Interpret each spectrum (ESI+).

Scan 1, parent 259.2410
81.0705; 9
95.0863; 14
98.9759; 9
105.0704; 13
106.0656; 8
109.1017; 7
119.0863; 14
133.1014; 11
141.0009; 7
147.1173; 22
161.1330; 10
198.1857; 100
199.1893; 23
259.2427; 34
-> By mass alone: 161.1330 C12H17+, 147.1173 C11H15+, 133.1014 C10H13+, 119.0863 C9H11+, 109.1017 C8H13+, 105.0704 C8H9+, 95.0863 C7H11+, 81.0705 C6H9+. No confident formula. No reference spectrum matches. Eluted at 16.8 min.

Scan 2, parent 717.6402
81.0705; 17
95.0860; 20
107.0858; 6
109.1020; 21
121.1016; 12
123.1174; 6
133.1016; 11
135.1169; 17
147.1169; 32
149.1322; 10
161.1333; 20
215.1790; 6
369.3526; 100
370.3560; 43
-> By mass alone: 161.1333 C12H17+, 133.1016 C10H13+, 123.1174 C9H15+, 121.1016 C9H13+, 109.1020 C8H13+, 107.0858 C8H11+, 95.0860 C7H11+, 81.0705 C6H9+. No confident formula. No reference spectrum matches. Eluted at 16.8 min.

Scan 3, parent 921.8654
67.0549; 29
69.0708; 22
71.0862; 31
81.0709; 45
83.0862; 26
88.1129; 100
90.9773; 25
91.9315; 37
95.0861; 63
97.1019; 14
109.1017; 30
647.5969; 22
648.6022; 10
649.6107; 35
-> Ion formula probably C57H113N2O6+. Another ion of the same compound would help confirm this. Eluted at 17.5 min.
Annotated peaks: 67.0549: C5H7+; 69.0708: C5H9+; 71.0862: C5H11+; 81.0709: C6H9+; 83.0862: C6H11+; 88.1129: C5H14N+; 95.0861: C7H11+; 97.1019: C7H13+; 109.1017: C8H13+

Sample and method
Sample origin: Homo sapiens
Acquired on: Q-Exactive
Preparation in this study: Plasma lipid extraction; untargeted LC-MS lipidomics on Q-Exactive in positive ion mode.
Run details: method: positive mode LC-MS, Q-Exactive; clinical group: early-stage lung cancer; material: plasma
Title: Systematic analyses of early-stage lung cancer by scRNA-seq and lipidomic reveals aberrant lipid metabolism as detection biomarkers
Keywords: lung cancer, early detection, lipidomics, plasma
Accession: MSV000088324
